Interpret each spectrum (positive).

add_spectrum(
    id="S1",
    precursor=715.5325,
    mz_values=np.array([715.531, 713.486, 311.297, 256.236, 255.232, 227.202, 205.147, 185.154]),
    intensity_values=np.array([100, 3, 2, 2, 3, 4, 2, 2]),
    assignment=["C38H76NaO10+ (precursor)", "", "C20H39O2+", "", "C16H31O2+", "C14H27O2+", "", "C11H21O2+"]
)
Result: C38H76NaO10+; most likely C38H76O10 as [M+Na]+. No structure assigned. Another ion of the same compound would help confirm this. Retention time: 710 s.

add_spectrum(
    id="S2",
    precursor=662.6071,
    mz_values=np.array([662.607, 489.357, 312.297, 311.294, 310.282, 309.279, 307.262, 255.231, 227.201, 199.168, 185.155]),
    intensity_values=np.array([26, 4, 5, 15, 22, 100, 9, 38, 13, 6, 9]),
    assignment=["C42H80NO4+ (precursor)", "", "", "C20H39O2+", "", "C20H37O2+", "C20H35O2+", "C16H31O2+", "C14H27O2+", "C12H23O2+", "C11H21O2+"]
)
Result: [M]+ of C42H80NO4; a weak lead is dimethyl-bis[2-[(Z)-octadec-9-enoyl]oxyethyl]azanium, CCCCCCCCC=CCCCCCCCC(=O)OCC[N+](C)(C)CCOC(=O)CCCCCCCC=CCCCCCCCC or something close to it. Retention time: 713 s.
Chance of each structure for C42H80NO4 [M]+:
- 0.65 dimethyl-bis[2-[(Z)-octadec-9-enoyl]oxyethyl]azanium, CCCCCCCCC=CCCCCCCCC(=O)OCC[N+](C)(C)CCOC(=O)CCCCCCCC=CCCCCCCCC
- 0.35 none of these

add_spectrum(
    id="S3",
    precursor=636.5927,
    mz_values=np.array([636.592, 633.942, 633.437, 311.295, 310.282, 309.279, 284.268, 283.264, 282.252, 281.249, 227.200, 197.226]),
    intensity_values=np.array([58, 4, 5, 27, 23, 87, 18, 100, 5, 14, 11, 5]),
    assignment=["C40H78NO4+ (precursor)", "", "", "C20H39O2+", "", "C20H37O2+", "", "C18H35O2+", "", "C18H33O2+", "C14H27O2+", "C14H29+"]
)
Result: C40H78NO4+; most likely C40H78NO4 as [M]+. No structure assigned. Retention time: 727 s.
Chance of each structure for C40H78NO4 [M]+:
- 0.21 CCCCCCCCC=CCCCCCCCC(=O)OCC[N+](C)(C)CCOC(=O)CCCCCCCCCCCCCCC (in silico)
- 0.79 none of these

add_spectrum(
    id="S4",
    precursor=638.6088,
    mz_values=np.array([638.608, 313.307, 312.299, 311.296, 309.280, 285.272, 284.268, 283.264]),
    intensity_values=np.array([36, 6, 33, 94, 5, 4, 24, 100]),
    assignment=["C40H80NO4+ (precursor)", "C20H41O2+", "", "C20H39O2+", "C20H37O2+", "", "", "C18H35O2+"]
)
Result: Tentative composition C40H80NO4+. Retention time: 743 s.

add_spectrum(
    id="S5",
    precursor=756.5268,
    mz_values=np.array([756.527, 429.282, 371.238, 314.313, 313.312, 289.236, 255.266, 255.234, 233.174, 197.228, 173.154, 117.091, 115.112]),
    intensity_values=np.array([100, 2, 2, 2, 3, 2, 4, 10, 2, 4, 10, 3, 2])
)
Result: Tentative formulas, best first: C41H74NO11+ 0.37. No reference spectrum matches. Retention time: 756 s.

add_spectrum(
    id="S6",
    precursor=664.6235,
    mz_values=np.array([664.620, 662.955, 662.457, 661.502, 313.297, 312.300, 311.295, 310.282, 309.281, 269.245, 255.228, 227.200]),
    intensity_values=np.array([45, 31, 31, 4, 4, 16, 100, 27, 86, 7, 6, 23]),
    assignment=["C42H82NO4+ (precursor)", "", "", "", "", "", "C20H39O2+", "", "C20H37O2+", "C17H33O2+", "", "C14H27O2+"]
)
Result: Tentative composition C42H82NO4+. A better scan would help confirm this. Retention time: 759 s.
Chance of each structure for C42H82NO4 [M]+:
- 0.10 CCCCCCCCC=CCCCCCCCC(=O)OCC[N+](C)(C)CCOC(=O)CCCCCCCCCCCCCCCCC (in silico)
- 0.90 none of these

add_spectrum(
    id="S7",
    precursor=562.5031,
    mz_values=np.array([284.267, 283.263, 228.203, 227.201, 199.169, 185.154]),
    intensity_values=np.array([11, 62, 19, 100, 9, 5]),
    assignment=["", "C18H35O2+", "", "C14H27O2+", "C12H23O2+", "C11H21O2+"]
)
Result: [M+NH4]+ of C32H64O6; a weak lead is 2-[2-[2-(2-dodecoxyethoxy)ethoxy]ethoxy]ethyl dodecanoate, CCCCCCCCCCCCOCCOCCOCCOCCOC(=O)CCCCCCCCCCC or something close to it. A better scan would help confirm this. Retention time: 762 s.
Chance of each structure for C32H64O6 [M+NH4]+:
- 0.66 2-[2-[2-(2-dodecoxyethoxy)ethoxy]ethoxy]ethyl dodecanoate, CCCCCCCCCCCCOCCOCCOCCOCCOC(=O)CCCCCCCCCCC
- 0.34 none of these

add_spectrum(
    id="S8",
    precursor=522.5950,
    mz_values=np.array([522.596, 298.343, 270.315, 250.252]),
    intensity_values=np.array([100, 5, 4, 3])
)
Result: Tentative composition C36H76N+. Retention time: 771 s.

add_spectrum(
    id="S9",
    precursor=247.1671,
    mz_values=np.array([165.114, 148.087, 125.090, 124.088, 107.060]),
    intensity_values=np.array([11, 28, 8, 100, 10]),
    assignment=["C8H13N4+ (loss of C4H6N2)", "C8H10N3+ (loss of C4H9N3)", "", "C6H10N3+ (loss of C6H9N3)", "C6H7N2+ (loss of C6H12N4)"]
)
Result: Tentative composition C12H19N6+. Retention time: 850 s.

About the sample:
Organism listed for the study: Homo sapiens
MS platform: maXis
Preparation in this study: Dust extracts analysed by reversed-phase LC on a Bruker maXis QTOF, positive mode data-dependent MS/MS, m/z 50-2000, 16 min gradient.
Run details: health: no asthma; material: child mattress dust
Dataset: Mattress Dust
Keywords: asthma
